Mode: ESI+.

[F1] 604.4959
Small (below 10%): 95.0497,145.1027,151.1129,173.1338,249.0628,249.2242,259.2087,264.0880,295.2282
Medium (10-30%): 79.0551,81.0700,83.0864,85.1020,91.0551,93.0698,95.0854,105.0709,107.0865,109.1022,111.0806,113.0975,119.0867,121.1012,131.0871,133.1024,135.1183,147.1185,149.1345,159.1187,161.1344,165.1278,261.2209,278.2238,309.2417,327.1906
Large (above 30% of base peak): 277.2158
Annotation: Tentative composition C37H66NO5+. This scan alone may not settle the call. (p = 0.71). It comes off at 394 s.
Peak assignments: 309.2417: C19H33O3+; 295.2282: C18H31O3+; 278.2238: C18H30O2+•; 277.2158: C18H29O2+; 261.2209: C18H29O+; 165.1278: C11H17O+; 111.0806: C7H11O+; 109.1022: C8H13+; 107.0865: C8H11+; 105.0709: C8H9+; 95.0854: C7H11+; 95.0497: C6H7O+; 93.0698: C7H9+; 91.0551: C7H7+; 85.1020: C6H13+; 83.0864: C6H11+; 81.0700: C6H9+; 79.0551: C6H7+

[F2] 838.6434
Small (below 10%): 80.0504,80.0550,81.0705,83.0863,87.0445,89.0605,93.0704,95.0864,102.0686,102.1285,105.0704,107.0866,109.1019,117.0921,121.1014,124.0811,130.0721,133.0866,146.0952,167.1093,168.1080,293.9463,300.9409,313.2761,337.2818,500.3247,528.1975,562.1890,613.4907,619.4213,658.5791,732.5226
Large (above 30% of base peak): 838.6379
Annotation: Tentative composition C46H89NNaO10+. This ion alone may not settle the call. It comes off at 383 s.

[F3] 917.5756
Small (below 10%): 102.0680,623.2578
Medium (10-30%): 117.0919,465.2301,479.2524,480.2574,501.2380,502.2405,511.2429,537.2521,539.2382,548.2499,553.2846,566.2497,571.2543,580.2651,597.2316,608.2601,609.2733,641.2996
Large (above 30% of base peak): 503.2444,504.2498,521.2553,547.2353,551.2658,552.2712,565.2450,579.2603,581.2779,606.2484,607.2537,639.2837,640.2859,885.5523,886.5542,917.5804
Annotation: Mass differences fit CH4O to 885.5523. Low-mass fragments fit 117.0919 C6H13O2+. No confident formula. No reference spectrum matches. It comes off at 390 s.

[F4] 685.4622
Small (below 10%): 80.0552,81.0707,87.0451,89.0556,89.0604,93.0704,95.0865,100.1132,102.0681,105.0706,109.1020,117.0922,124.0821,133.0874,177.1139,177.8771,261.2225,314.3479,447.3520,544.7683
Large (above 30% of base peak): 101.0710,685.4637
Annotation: Low-mass fragments fit 109.1020 C8H13+, 105.0706 C8H9+, 101.0710 C4H9N2O+, 95.0865 C7H11+, 93.0704 C7H9+, 89.0604 C4H9O2+, 87.0451 C4H7O2+, 81.0707 C6H9+. No confident formula. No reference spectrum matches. It comes off at 383 s.

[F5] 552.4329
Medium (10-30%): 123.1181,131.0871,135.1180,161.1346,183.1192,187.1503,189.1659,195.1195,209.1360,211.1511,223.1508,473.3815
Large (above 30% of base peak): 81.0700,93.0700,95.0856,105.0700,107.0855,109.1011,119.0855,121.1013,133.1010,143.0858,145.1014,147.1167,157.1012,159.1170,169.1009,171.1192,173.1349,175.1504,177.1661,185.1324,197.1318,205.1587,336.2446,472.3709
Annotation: Low-mass fragments fit 169.1009 C13H13+, 159.1170 C12H15+, 157.1012 C12H13+, 147.1167 C11H15+, 145.1014 C11H13+, 143.0858 C11H11+, 133.1010 C10H13+, 119.0855 C9H11+, 109.1011 C8H13+, 107.0855 C8H11+, 105.0700 C8H9+, 95.0856 C7H11+, 93.0700 C7H9+, 81.0700 C6H9+. No confident formula. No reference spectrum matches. It comes off at 391 s.

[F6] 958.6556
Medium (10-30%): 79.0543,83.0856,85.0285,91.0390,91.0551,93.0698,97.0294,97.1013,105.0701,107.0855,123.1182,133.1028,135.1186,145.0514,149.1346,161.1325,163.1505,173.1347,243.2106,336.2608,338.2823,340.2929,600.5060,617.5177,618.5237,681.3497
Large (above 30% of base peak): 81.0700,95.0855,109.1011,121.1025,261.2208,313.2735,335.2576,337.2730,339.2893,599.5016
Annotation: Low-mass fragments fit 161.1325 C12H17+, 109.1011 C8H13+, 107.0855 C8H11+, 105.0701 C8H9+, 97.1013 C7H13+, 97.0294 C5H5O2+, 95.0855 C7H11+, 93.0698 C7H9+, 91.0551 C7H7+, 91.0390 C3H7O3+, 85.0285 C4H5O2+, 83.0856 C6H11+, 81.0700 C6H9+, 79.0543 C6H7+. No confident formula. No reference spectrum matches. It comes off at 392 s.

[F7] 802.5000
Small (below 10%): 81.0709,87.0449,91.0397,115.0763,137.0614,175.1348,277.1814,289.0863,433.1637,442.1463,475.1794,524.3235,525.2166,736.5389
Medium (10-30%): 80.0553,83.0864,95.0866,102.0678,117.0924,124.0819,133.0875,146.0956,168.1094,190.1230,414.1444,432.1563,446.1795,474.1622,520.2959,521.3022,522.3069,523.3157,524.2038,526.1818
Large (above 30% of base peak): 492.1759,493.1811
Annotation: Low-mass fragments fit 115.0763 C6H11O2+, 95.0866 C7H11+, 91.0397 C3H7O3+, 87.0449 C4H7O2+, 83.0864 C6H11+, 81.0709 C6H9+. No confident formula. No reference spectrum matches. It comes off at 384 s.

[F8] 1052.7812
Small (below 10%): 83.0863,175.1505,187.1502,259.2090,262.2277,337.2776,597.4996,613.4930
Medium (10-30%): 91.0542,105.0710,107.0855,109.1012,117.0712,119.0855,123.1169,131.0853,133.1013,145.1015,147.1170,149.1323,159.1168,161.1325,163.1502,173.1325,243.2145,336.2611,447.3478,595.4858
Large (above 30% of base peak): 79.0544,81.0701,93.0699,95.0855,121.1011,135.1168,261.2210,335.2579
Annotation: Low-mass fragments fit 173.1325 C13H17+, 161.1325 C12H17+, 159.1168 C12H15+, 149.1323 C11H17+, 147.1170 C11H15+, 145.1015 C11H13+, 135.1168 C10H15+, 133.1013 C10H13+, 131.0853 C10H11+, 123.1169 C9H15+, 119.0855 C9H11+, 109.1012 C8H13+, 107.0855 C8H11+, 95.0855 C7H11+, 93.0699 C7H9+, 91.0542 C7H7+, 83.0863 C6H11+, 81.0701 C6H9+, 79.0544 C6H7+. Possible markers: 91.0542 (benzyl or tropylium). No confident formula. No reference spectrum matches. It comes off at 383 s.

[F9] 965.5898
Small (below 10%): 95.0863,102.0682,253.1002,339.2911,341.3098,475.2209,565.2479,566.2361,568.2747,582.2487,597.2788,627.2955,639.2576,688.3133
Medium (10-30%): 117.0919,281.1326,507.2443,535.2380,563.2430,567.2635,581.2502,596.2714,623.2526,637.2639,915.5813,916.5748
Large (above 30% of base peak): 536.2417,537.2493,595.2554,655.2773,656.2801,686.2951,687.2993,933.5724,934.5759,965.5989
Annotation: Low-mass fragments fit 117.0919 C6H13O2+, 95.0863 C7H11+. No confident formula. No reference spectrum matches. It comes off at 383 s.

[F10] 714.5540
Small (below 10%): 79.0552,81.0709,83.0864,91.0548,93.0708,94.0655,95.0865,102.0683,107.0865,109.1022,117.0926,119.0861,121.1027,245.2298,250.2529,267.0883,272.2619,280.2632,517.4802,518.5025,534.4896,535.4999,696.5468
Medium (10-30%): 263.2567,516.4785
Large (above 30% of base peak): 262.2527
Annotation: Tentatively the lipid HexCer 34:2;O3 (C40H75NO9, [M+H]+). (p = 0.51). It comes off at 385 s.
Peak assignments: 534.4896: C34H64NO3+; 516.4785: C34H62NO2+; 280.2632: C18H34NO+; 262.2527: C18H32N+; 250.2529: C17H32N+; 95.0865: C7H11+; 93.0708: C7H9+; 81.0709: C6H9+; 79.0552: C6H7+

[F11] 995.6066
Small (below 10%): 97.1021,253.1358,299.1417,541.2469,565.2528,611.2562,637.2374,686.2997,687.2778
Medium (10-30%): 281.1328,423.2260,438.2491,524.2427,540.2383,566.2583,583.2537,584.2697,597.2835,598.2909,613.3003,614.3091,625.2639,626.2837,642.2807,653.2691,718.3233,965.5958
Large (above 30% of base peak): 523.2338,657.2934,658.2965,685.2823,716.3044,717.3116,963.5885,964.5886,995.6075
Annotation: Mass differences fit CH2O to 965.5958. Low-mass fragments fit 97.1021 C7H13+. No confident formula. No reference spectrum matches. It comes off at 386 s.

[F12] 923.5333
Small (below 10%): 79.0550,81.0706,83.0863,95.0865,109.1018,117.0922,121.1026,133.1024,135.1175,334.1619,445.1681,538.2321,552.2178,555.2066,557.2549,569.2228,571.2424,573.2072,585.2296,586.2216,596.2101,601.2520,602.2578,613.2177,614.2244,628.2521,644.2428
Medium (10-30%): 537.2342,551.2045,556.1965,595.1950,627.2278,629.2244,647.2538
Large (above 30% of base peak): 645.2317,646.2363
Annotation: Ion C55H72N4NaO7+, likely [M+Na]+ of C55H72N4O7; structure open. This ion alone may not settle the call. (p = 0.80). It comes off at 389 s.
Peak assignments: 647.2538: C37H35N4O7+; 595.1950: C34H28N4NaO5+; 81.0706: C6H9+

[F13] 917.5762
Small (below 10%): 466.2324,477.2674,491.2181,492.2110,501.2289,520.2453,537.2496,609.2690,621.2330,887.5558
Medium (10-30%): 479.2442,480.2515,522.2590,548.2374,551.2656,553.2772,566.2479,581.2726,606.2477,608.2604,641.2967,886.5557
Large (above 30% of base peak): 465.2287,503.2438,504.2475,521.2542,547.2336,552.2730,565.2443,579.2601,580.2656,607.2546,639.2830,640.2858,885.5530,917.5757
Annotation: Tentative composition C56H77N4O7+. (p = 0.54). It comes off at 384 s.
Peak assignments: 917.5757: C56H77N4O7+ (precursor); 886.5557: C55H74N4O6+•; 885.5530: C55H73N4O6+; 641.2967: C36H41N4O7+; 640.2858: C36H40N4O7+•; 639.2830: C36H39N4O7+; 621.2330: C35H33N4O7+; 609.2690: C35H37N4O6+; 607.2546: C35H35N4O6+; 606.2477: C37H36NO7+; 581.2726: C34H37N4O5+; 580.2656: C36H38NO6+; 579.2601: C34H35N4O5+; 565.2443: C33H33N4O5+; 551.2656: C33H35N4O4+; 547.2336: C33H31N4O4+; 537.2496: C32H33N4O4+; 492.2110: C27H30N3O6+; 491.2181: C28H31N2O6+; 477.2674: C31H33N4O+
Candidates for C56H76N4O7 [M+H]+, with the chance of each: C=Cc1c(C)c2cc3nc(c4c5nc(cc6[nH]c(cc1[nH]2)c(C)c6CC)C(C)=C5C(=O)OC4(OC)C(=O)OC)C(CCC(=O)OCC=C(C)CCCC(C)CCCC(C)CCCC(C)C)C3C 0.26; C=Cc1c2[nH]c(c1C)C=C1N=C(C(=C(O)C(=O)OC)C3=NC(=CC4=NC(=C2)C(C)=C4CC)C(C)=C3C(=O)OC)C(CCC(=O)OCC=C(C)CCCC(C)CCCC(C)CCCC(C)C)C1C 0.04; other 0.70

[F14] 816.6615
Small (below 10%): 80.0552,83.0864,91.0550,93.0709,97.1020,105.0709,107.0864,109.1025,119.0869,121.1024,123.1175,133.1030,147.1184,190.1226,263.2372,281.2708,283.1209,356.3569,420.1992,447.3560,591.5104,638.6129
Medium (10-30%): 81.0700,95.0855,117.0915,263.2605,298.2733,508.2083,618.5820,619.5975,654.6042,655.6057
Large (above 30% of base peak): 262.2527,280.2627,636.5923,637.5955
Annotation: Ion C46H90NO10+, likely [M+H]+ of C46H89NO10; structure open. (p = 0.82). It comes off at 382 s.
Peak assignments: 654.6042: C40H80NO5+; 637.5955: C44H77O2+; 636.5923: C40H78NO4+; 618.5820: C40H76NO3+; 298.2733: C18H36NO2+; 280.2627: C18H34NO+; 263.2372: C18H31O+; 262.2527: C18H32N+; 190.1226: C12H16NO+; 123.1175: C9H15+; 117.0915: C6H13O2+; 107.0864: C8H11+; 105.0709: C8H9+; 97.1020: C7H13+; 95.0855: C7H11+; 93.0709: C7H9+; 91.0550: C7H7+; 83.0864: C6H11+; 81.0700: C6H9+

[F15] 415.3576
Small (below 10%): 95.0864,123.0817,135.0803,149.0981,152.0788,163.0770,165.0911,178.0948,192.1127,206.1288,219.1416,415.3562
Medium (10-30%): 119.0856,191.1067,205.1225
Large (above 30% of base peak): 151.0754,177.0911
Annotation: Tentative composition C28H47O2+. (p = 0.87). It comes off at 389 s.
Peak assignments: 415.3562: C28H47O2+ (precursor); 205.1225: C13H17O2+; 191.1067: C12H15O2+; 177.0911: C11H13O2+; 165.0911: C10H13O2+; 151.0754: C9H11O2+; 135.0803: C9H11O+; 119.0856: C9H11+
Candidates for C28H46O2 [M+H]+, with the chance of each: CC(C)=CCCC(C)CCCC(C)CCCC1(C)CCc2cc(O)c(C)c(C)c2O1 0.28; CC(C)=CCCC(C)CCCC(C)CCCC1(C)CCc2c(C)c(O)cc(C)c2O1 0.13; other 0.59

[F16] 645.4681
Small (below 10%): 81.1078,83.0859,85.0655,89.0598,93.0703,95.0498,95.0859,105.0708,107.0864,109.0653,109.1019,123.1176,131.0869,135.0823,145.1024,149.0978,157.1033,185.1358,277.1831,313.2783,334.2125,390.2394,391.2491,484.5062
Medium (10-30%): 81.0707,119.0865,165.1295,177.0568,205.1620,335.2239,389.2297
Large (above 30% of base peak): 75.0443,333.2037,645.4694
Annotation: Tentative composition C37H66NaO7+. This scan alone may not settle the call. (p = 0.74). It comes off at 389 s.
Peak assignments: 645.4694: C37H66NaO7+ (precursor); 391.2491: C23H35O5+; 390.2394: C21H35NaO5+•; 389.2297: C21H34NaO5+; 335.2239: C20H31O4+; 333.2037: C18H30NaO4+; 123.1176: C9H15+; 119.0865: C9H11+; 109.1019: C8H13+; 109.0653: C7H9O+; 107.0864: C8H11+; 105.0708: C8H9+; 95.0859: C7H11+; 95.0498: C6H7O+; 93.0703: C7H9+; 85.0655: C5H9O+; 83.0859: C6H11+; 81.0707: C6H9+; 75.0443: C3H7O2+
Candidates for C37H66O7 [M+Na]+, with the chance of each: Bullatacin, CCCCCCCCCCC(O)C1CCC(C2CCC(C(O)CCCCCCCCCCC(O)CC3=CC(C)OC3=O)O2)O1 0.16; Squamocin, CCCCCCC(O)CCCC(O)C1CCC(C2CCC(C(O)CCCCCCCCCCCCC3=CC(C)OC3=O)O2)O1 0.06; Bullatacinone, CCCCCCCCCCC(O)C1CCC(C2CCC(C(O)CCCCCCCCCCC3CC(CC(C)=O)C(=O)O3)O2)O1 0.04; other 0.74

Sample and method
Organism or sample type: Zea mays with Bacillus subtilis
MS platform: Q-Exactive
Preparation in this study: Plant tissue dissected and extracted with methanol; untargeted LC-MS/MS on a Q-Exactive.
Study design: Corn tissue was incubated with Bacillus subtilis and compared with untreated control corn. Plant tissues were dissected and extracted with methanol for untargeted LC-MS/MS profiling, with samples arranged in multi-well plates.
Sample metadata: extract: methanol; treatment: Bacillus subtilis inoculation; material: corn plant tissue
Data set: Corn-Bacillus Interaction V
